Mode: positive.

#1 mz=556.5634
556.566/21 C35H74NO3+ (precursor)
538.554/28 C35H72NO2+
524.539/16 C34H70NO2+
510.523/31 C33H68NO2+
496.508/45 C32H66NO2+
482.492/67 C31H64NO2+
468.477/78 C30H62NO2+
454.461/77 C29H60NO2+
440.445/74 C28H58NO2+
426.430/21 C27H56NO2+
408.456/15 C28H58N+
394.440/16 C27H56N+
284.294/19 C18H38NO+
268.299/100 C18H38N+
Annotation: Ion C35H74NO3+, likely [M+H]+ of C35H73NO3; structure open. (p = 0.82). Eluted at 54.1 min.

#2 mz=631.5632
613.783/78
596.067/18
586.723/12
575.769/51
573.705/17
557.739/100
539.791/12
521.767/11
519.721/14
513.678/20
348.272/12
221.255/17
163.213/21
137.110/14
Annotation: Composition C41H75O4+; not identified further. A better scan would help confirm this. Eluted at 54.3 min.

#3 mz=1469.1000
186.077/15
185.077/24
184.073/100 C5H15NO4P+
125.000/5 C2H6O4P+
Annotation: Ion formula probably C80H160NO17P2+. (p = 0.50). Eluted at 52.8 min.

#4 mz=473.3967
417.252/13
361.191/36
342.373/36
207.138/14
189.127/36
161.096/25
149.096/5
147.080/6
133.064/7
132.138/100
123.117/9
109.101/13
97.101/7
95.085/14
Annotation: Ion formula probably C31H53O3+. Some main peaks are unassigned, so the spectrum may be mixed. Eluted at 52.2 min.

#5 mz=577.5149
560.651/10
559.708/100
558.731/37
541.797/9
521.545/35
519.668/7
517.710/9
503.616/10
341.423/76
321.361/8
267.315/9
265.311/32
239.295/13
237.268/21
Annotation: Composition C37H69O4+; not identified further. A better scan would help confirm this. Some main peaks are unassigned, so the spectrum may be mixed. Eluted at 53.2 min.

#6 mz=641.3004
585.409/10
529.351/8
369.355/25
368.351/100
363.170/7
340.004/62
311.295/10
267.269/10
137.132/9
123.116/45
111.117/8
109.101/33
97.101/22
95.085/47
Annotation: By mass alone: 137.132 C10H17+, 123.116 C9H15+, 111.117 C8H15+, 109.101 C8H13+, 97.101 C7H13+, 95.085 C7H11+. Eluted at 53.8 min.

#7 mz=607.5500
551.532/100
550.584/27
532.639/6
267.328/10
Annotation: Ion formula probably C39H73O4+. The selected precursor is its M+2 isotope peak. Eluted at 53.9 min.

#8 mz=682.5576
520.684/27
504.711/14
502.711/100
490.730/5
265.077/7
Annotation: Likely inorganic or metal-containing ion. A better scan would help confirm this. (p = 0.78). Eluted at 53.3 min.

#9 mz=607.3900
607.390/12 C38H56O4P+ (precursor)
551.328/63 C34H48O4P+
495.265/100 C30H40O4P+
439.203/8 C26H32O4P+
109.101/5 C8H13+
95.086/7 C7H11+
Annotation: Ion C38H56O4P+, likely [M+H]+ of C38H55O4P; structure open. (p = 0.81). Eluted at 54.9 min.
Structure candidates for C38H55O4P [M+H]+, most likely first: CC(C)(C)c1ccc(OP(=O)(Oc2ccc(C(C)(C)C)cc2C(C)(C)C)Oc2ccc(C(C)(C)C)cc2C(C)(C)C)cc1 (in silico) 0.15 | (2-tert-butylphenyl) bis(2,4-ditert-butylphenyl) phosphate, CC(C)(C)c1ccc(OP(=O)(Oc2ccccc2C(C)(C)C)Oc2ccc(C(C)(C)C)cc2C(C)(C)C)c(C(C)(C)C)c1 0.06 | not listed 0.79

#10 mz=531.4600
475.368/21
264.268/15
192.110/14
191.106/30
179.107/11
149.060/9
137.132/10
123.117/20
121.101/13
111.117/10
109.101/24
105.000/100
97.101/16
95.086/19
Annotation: By mass alone: 137.132 C10H17+, 123.117 C9H15+, 121.101 C9H13+, 111.117 C8H15+, 109.101 C8H13+, 97.101 C7H13+, 95.086 C7H11+. Eluted at 54.3 min.

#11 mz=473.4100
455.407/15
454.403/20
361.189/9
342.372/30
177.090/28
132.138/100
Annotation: By mass alone: 132.138 C7H18NO+. Formula candidates: C30H53N2O2+ 0.25. Eluted at 54.2 min.

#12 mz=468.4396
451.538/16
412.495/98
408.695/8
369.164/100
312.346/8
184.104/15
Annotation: Composition C29H58NO3+; not identified further. A better scan would help confirm this. Some main peaks are unassigned, so the spectrum may be mixed. Eluted at 52.3 min.

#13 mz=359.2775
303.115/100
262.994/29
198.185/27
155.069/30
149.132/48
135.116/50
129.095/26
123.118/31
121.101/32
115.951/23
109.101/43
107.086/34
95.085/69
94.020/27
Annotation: By mass alone: 149.132 C11H17+, 135.116 C10H15+, 121.101 C9H13+, 109.101 C8H13+, 107.086 C8H11+, 95.085 C7H11+. Eluted at 54.2 min.

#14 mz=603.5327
603.535/12 C39H71O4+ (precursor)
265.252/9 C18H33O+
163.148/7 C12H19+
149.132/16 C11H17+
137.132/8 C10H17+
135.117/35 C10H15+
123.117/20 C9H15+
121.101/39 C9H13+
111.117/15 C8H15+
109.101/54 C8H13+
107.085/20 C8H11+
97.101/42 C7H13+
95.085/100 C7H11+
93.070/22 C7H9+
Annotation: Ion C39H71O4+, likely [M+H-H2O]+ of C39H72O5; structure open. Class: Glycerolipids. (p = 0.90). Eluted at 52.5 min.

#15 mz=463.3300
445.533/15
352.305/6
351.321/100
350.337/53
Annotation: Composition C30H43N2O2+; not identified further. A better scan would help confirm this. Eluted at 52.5 min.

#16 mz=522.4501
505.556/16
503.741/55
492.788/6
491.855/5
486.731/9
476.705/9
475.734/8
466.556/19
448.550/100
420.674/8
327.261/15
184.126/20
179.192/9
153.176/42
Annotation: Composition C32H60NO4+; not identified further. A better scan would help confirm this. Some main peaks are unassigned, so the spectrum may be mixed. Eluted at 53.6 min.

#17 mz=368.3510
368.354/100 C23H46NO2+ (precursor)
111.117/2 C8H15+
102.091/12 C5H12NO+
100.076/38 C5H10NO+
97.101/3 C7H13+
95.086/2 C7H11+
Annotation: Ion C23H46NO2+, likely [M+H]+ of C23H45NO2; structure open. (p = 0.76). Eluted at 52.1 min.

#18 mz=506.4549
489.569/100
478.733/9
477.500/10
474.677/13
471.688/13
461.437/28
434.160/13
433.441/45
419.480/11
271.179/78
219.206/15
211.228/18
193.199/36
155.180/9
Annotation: Composition C32H60NO3+; not identified further. A better scan would help confirm this. Eluted at 52.1 min.

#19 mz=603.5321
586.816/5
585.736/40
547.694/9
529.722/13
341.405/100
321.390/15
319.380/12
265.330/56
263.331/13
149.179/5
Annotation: Composition C39H71O4+; not identified further. A better scan would help confirm this. Some main peaks are unassigned, so the spectrum may be mixed. Eluted at 53.5 min.

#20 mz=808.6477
283.263/100 C18H35O2+
255.231/27 C16H31O2+
227.200/98 C14H27O2+
184.073/19 C9H12O4+•
Annotation: Likely CCCCCCCCCCCCCCCC(=O)OCCOCCOCCOCCOCCOCCOCCOCCOC(=O)CCCCCCCCCCC or a close isomer (C44H86O11, [M+NH4]+). Class: Glycerolipids. (p = 0.79). Eluted at 52.3 min.
Structure candidates for C44H86O11 [M+NH4]+, most likely first: CCCCCCCCCCCCCCCC(=O)OCCOCCOCCOCCOCCOCCOCCOCCOC(=O)CCCCCCCCCCC 0.79 | not listed 0.21

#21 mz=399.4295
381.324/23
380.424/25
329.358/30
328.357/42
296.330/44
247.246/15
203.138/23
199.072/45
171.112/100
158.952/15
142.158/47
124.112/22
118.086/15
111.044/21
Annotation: By mass alone: 142.158 C9H20N+, 124.112 C8H14N+, 118.086 C5H12NO2+. Eluted at 52.9 min.

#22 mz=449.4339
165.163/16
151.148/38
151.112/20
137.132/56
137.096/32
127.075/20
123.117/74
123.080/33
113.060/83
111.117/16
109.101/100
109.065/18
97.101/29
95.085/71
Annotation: Formula candidates: C30H57O2+ 0.76. If C30H57O2+: fragment formulas: 165.163 C12H21+, 151.148 C11H19+, 151.112 C10H15O+, 137.132 C10H17+, 137.096 C9H13O+, 127.075 C7H11O2+, 123.117 C9H15+, 123.080 C8H11O+, 113.060 C6H9O2+, 111.117 C8H15+, 109.101 C8H13+, 109.065 C7H9O+, 97.101 C7H13+, 95.085 C7H11+. Eluted at 54.6 min.

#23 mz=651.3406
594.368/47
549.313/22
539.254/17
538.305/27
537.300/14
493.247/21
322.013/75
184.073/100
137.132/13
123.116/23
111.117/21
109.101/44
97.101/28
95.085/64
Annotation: By mass alone: 137.132 C10H17+, 123.116 C9H15+, 111.117 C8H15+, 109.101 C8H13+, 97.101 C7H13+, 95.085 C7H11+. Eluted at 52.7 min.

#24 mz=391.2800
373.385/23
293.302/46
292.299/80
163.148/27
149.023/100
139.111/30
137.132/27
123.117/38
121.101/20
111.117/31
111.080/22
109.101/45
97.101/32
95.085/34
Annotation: Neutral losses: H3PO4 to 293.302. By mass alone: 163.148 C12H19+, 137.132 C10H17+, 123.117 C9H15+, 121.101 C9H13+, 111.117 C8H15+, 109.101 C8H13+, 97.101 C7H13+, 95.085 C7H11+. Eluted at 54.7 min.

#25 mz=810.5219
625.516/13
603.534/26
262.050/12
233.068/10
207.998/100 C3H8NNaO6P+
184.073/42
120.966/17
Annotation: Tentatively the lipid PS 36:2 (C42H78NO10P, [M+Na]+). (p = 0.58). Eluted at 52.5 min.

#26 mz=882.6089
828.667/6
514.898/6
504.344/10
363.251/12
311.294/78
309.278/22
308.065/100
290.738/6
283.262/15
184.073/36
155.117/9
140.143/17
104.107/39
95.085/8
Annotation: By mass alone: 140.143 C9H18N+, 104.107 C5H14NO+, 95.085 C7H11+. Eluted at 53.6 min.

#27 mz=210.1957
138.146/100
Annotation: Composition C12H24N3+; not identified further. A better scan would help confirm this. Some main peaks are unassigned, so the spectrum may be mixed. Eluted at 53.8 min.

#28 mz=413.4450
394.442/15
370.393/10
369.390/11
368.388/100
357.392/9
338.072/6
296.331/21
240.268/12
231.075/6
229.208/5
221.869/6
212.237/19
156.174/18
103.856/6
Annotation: Neutral losses: C2H7N to 368.388. Formula candidates: C26H57N2O+ 0.58. If right, neutral C26H56N2O, [M+H]+. If C26H57N2O+: peaks explained: 368.388 C24H50NO+, 296.331 C20H42N+, 240.268 C16H34N+, 212.237 C14H30N+, 156.174 C10H22N+. Eluted at 54.9 min.

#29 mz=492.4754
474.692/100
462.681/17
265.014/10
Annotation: Composition C32H62NO2+; not identified further. A better scan would help confirm this. Some main peaks are unassigned, so the spectrum may be mixed. Eluted at 53.3 min.

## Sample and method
Organism or sample type: Homo sapiens
Mass spectrometer: LTQ Orbitrap Velos
This injection: treatment: icMERS-CoV infection; time: 48 h; material: primary human airway epithelial cells; method: lipidomics LC-MS/MS positive mode, HSS T3 column, LTQ Orbitrap Velos
Dataset: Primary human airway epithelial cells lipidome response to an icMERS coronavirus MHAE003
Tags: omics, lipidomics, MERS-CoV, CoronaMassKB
